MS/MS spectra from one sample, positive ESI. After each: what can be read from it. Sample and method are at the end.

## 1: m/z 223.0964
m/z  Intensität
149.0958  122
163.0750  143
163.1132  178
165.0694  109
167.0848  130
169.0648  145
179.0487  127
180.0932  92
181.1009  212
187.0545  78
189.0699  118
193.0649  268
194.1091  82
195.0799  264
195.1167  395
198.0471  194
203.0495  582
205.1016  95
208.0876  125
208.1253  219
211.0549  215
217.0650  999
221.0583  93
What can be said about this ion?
Ion formula C12H15O4+; adduct and structure open. A better scan would help confirm this. tR 13.9 min.

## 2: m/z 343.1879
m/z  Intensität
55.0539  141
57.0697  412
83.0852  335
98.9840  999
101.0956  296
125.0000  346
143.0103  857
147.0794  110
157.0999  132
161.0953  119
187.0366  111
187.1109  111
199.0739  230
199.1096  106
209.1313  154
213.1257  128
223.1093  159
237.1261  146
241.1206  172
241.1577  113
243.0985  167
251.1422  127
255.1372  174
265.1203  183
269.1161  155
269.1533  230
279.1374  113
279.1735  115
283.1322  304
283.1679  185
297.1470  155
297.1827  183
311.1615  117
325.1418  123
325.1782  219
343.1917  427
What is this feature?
Tentatively bis(2-butoxyethyl) 2-hydroxyethyl phosphate, CCCCOCCOP(=O)(OCCO)OCCOCCCC or a related isomer (C14H31O7P, [M+H]+). A better scan would help confirm this. Confidence 0.50. tR 13.2 min.
Ranked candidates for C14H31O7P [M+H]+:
bis(2-butoxyethyl) 2-hydroxyethyl phosphate, CCCCOCCOP(=O)(OCCO)OCCOCCCC 0.18
CCCCOCCOCCOP(=O)(O)OCCOCCCC (in silico) 0.03
something else 0.79
Peak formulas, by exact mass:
55.0539: C4H7+
57.0697: C4H9+
83.0852: C6H11+
98.9840: H4O4P+
101.0956: C6H13O+
125.0000: C2H6O4P+
143.0103: C2H8O5P+
147.0794: C10H11O+
161.0953: C11H13O+
187.0366: C4H12O6P+
187.1109: C13H15O+
199.1096: C7H20O4P+
213.1257: C8H22O4P+
223.1093: C9H20O4P+
241.1206: C9H22O5P+
243.0985: C8H20O6P+
265.1203: C11H22O5P+ (loss of C3H10O2)
297.1470: C12H26O6P+ (loss of C2H6O)
297.1827: C13H30O5P+ (loss of CH2O2)
311.1615: C13H28O6P+ (loss of CH4O)
325.1782: C14H30O6P+ (loss of H2O)
343.1917: precursor

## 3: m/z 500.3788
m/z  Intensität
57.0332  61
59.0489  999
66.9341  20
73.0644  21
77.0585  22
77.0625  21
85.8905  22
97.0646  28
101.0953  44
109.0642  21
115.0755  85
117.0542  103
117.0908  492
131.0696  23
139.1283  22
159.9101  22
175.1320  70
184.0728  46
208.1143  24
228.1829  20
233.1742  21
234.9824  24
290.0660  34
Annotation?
Likely PPG (8), CC(O)COC(C)COC(C)COC(C)COC(C)COC(C)COC(C)COC(C)CO (C24H50O9, [M+NH4]+). Confidence 0.71. tR 13.0 min.
Ranked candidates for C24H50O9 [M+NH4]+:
PPG (8), CC(O)COC(C)COC(C)COC(C)COC(C)COC(C)COC(C)COC(C)CO 0.71
CC(O)COC(C)COC(C)COC(C)COCC(C)OCC(C)OCC(C)OCC(C)O 0.06
something else 0.23
Peak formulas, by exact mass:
57.0332: C3H5O+
59.0489: C3H7O+
101.0953: C6H13O+
115.0755: C6H11O2+
117.0542: C5H9O3+
117.0908: C6H13O2+
175.1320: C9H19O3+

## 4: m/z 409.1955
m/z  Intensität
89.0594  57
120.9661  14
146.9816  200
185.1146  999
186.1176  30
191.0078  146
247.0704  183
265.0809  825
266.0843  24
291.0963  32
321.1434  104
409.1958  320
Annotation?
[M+Na]+ of C16H35O8P; best candidate, uncertain: bis[2-(2-butoxyethoxy)ethyl] hydrogen phosphate, CCCCOCCOCCOP(=O)(O)OCCOCCOCCCC. Confidence 0.69. tR 13.6 min.
Ranked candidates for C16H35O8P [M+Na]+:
bis[2-(2-butoxyethoxy)ethyl] hydrogen phosphate, CCCCOCCOCCOP(=O)(O)OCCOCCOCCCC 0.69
something else 0.31
Peak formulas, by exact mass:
89.0594: C4H9O2+
146.9816: C2H5NaO4P+
185.1146: C8H18NaO3+
191.0078: C4H9NaO5P+
247.0704: C8H17NaO5P+
265.0809: C8H19NaO6P+
321.1434: C12H27NaO6P+ (loss of C4H8O2)
409.1958: precursor

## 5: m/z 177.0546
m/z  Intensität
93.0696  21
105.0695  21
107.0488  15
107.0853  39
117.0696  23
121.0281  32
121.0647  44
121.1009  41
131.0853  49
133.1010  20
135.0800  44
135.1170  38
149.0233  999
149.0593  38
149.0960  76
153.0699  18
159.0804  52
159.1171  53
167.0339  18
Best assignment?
[M+H-H2O]+ of C10H10O4; best candidate, uncertain: Monoethyl phthalate, CCOC(=O)c1ccccc1C(=O)O. Confidence 0.65. tR 14.3 min.
Ranked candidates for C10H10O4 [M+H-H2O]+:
Monoethyl phthalate, CCOC(=O)c1ccccc1C(=O)O 0.65
something else 0.35
Peak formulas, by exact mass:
121.0647: C8H9O+ (loss of C2O2)
149.0233: C8H5O3+ (loss of C2H4)

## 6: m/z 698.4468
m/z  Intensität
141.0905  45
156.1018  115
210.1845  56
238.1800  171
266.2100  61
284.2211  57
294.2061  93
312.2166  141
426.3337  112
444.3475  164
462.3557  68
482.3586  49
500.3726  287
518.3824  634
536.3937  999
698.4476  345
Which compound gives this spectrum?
Mass differences fit C6H10O5 to 536.3937, C6H12O6 to 518.3824. Tentative formulas, best first: C37H64NO11+ (100% of fragment height). Under C37H64NO11+: fragment formulas: 536.3937 C31H54NO6+, 518.3824 C31H52NO5+, 500.3726 C31H50NO4+, 462.3557 C28H48NO4+, 444.3475 C28H46NO3+, 312.2166 C17H30NO4+, 294.2061 C17H28NO3+, 284.2211 C16H30NO3+, 266.2100 C16H28NO2+, 238.1800 C14H24NO2+, 210.1845 C13H24NO+, 156.1018 C8H14NO2+, 141.0905 C8H13O2+. tR 14.0 min.

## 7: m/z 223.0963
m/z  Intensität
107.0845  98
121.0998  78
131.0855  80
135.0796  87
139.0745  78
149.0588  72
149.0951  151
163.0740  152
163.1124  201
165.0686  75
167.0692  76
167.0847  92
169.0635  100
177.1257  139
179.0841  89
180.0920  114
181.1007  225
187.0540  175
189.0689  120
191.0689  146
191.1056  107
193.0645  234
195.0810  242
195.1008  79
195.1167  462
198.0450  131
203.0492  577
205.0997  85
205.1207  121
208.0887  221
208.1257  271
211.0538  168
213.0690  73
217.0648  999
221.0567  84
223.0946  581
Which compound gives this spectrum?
Ion formula C12H15O4+; adduct and structure open. A better scan would help confirm this. tR 14.1 min.

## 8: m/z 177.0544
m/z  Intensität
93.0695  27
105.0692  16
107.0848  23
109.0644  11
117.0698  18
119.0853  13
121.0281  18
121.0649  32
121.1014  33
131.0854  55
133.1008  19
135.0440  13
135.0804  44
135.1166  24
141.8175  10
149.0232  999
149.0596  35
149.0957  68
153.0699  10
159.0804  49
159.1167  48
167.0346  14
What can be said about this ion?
[M+H-H2O]+ of C10H10O4; best candidate, uncertain: Monoethyl phthalate, CCOC(=O)c1ccccc1C(=O)O. Confidence 0.65. tR 14.3 min.
Ranked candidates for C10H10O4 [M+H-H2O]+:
Monoethyl phthalate, CCOC(=O)c1ccccc1C(=O)O 0.65
something else 0.35
Peak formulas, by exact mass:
149.0232: C8H5O3+ (loss of C2H4)

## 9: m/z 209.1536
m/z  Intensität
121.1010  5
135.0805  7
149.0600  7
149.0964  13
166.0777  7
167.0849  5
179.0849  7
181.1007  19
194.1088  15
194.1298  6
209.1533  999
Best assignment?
Ion formula C13H21O2+; adduct and structure open. A better scan would help confirm this. tR 14.5 min.

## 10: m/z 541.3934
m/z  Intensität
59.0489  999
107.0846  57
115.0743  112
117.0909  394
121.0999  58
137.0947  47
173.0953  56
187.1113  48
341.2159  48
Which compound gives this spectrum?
Likely PPG (9), CC(O)COC(C)COC(C)COC(C)COC(C)COC(C)COC(C)COC(C)COC(C)CO (C27H56O10, [M+H]+). Confidence 0.89. tR 14.3 min.
Ranked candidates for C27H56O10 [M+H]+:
PPG (9), CC(O)COC(C)COC(C)COC(C)COC(C)COC(C)COC(C)COC(C)COC(C)CO 0.89
something else 0.11
Peak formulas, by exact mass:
59.0489: C3H7O+
107.0846: C8H11+
115.0743: C6H11O2+
117.0909: C6H13O2+
173.0953: C12H13O+
187.1113: C13H15O+
341.2159: C15H33O8+

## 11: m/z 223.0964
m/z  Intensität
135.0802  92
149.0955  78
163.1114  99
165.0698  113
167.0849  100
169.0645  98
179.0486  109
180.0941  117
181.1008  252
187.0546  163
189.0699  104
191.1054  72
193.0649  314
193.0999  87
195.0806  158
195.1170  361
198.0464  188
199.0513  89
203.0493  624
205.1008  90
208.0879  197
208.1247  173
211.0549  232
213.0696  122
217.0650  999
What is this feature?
Ion formula C12H15O4+; adduct and structure open. A better scan would help confirm this. tR 13.9 min.

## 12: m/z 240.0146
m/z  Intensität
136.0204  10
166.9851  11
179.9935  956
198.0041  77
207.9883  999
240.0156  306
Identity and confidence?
Likely methyl 2-(1,3-benzothiazol-2-ylsulfanyl)acetate, COC(=O)CSc1nc2ccccc2s1 (C10H9NO2S2, [M+H]+). Confidence 0.80. tR 14.2 min.
Ranked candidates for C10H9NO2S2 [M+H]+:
methyl 2-(1,3-benzothiazol-2-ylsulfanyl)acetate, COC(=O)CSc1nc2ccccc2s1 0.80
something else 0.20
Peak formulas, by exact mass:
179.9935: C8H6NS2+ (piece *CSc1nc2ccccc2s1)
198.0041: C8H8NOS2+ (loss of C2H2O)
207.9883: C9H6NOS2+ (loss of CH4O)
240.0156: precursor

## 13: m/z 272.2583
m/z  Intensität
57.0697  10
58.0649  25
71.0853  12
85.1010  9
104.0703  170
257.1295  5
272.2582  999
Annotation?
Likely 2-(Dodecyldimethylammonio)acetate, CCCCCCCCCCCC[N+](C)(C)CC(=O)[O-] or a close isomer (C16H33NO2, [M+H]+). Class: Carboxylic acids and derivatives. Confidence 0.82. tR 14.4 min.
Ranked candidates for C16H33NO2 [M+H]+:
2-(Dodecyldimethylammonio)acetate, CCCCCCCCCCCC[N+](C)(C)CC(=O)[O-] 0.82
something else 0.18
Peak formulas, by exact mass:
57.0697: C4H9+
58.0649: C3H8N+
71.0853: C5H11+
85.1010: C6H13+
104.0703: C4H10NO2+
272.2582: precursor

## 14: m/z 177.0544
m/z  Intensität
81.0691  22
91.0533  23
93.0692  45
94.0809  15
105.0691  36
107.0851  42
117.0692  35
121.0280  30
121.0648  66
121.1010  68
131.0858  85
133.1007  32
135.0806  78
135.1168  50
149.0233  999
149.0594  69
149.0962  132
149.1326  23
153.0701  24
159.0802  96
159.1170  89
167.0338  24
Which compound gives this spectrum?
[M+H-H2O]+ of C10H10O4; best candidate, uncertain: Monoethyl phthalate, CCOC(=O)c1ccccc1C(=O)O. Confidence 0.64. tR 14.4 min.
Ranked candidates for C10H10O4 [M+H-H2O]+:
Monoethyl phthalate, CCOC(=O)c1ccccc1C(=O)O 0.64
something else 0.36
Peak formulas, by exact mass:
93.0692: C7H9+ (loss of C3O3)
121.0648: C8H9O+ (loss of C2O2)
149.0233: C8H5O3+ (loss of C2H4)
149.0594: C9H9O2+ (loss of CO)

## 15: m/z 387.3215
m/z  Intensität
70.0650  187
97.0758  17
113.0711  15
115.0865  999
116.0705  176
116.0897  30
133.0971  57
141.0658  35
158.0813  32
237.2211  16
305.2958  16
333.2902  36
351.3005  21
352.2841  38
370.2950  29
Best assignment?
Tentatively 3-hydroxyhexadecanoyl ornithine, CCCCCCCCCCCCCC(O)CC(=O)NC(CCCN)C(=O)O or a related isomer (C21H42N2O4, [M+H]+). Confidence 0.56. tR 14.4 min.
Ranked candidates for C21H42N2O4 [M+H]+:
3-hydroxyhexadecanoyl ornithine, CCCCCCCCCCCCCC(O)CC(=O)NC(CCCN)C(=O)O 0.56
something else 0.44
Peak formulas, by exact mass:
70.0650: C4H8N+
115.0865: C5H11N2O+
116.0705: C5H10NO2+
133.0971: C5H13N2O2+

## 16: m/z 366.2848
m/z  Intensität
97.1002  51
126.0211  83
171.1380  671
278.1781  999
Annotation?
Ion formula probably C18H40NO6+. Another ion of the same compound would help confirm this. tR 14.2 min.

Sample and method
Source given for the study: environmental samples
Mass spectrometer: Q Exactive
Preparation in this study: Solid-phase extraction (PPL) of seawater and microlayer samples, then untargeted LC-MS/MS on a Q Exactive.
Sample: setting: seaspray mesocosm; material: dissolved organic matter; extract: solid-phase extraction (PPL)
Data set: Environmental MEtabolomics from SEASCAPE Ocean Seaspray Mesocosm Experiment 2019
Tags: Environmental Metabolomics, Seaspray Aerosol, DOM, Dissolved Organic Matter, Exometabolome
Accession: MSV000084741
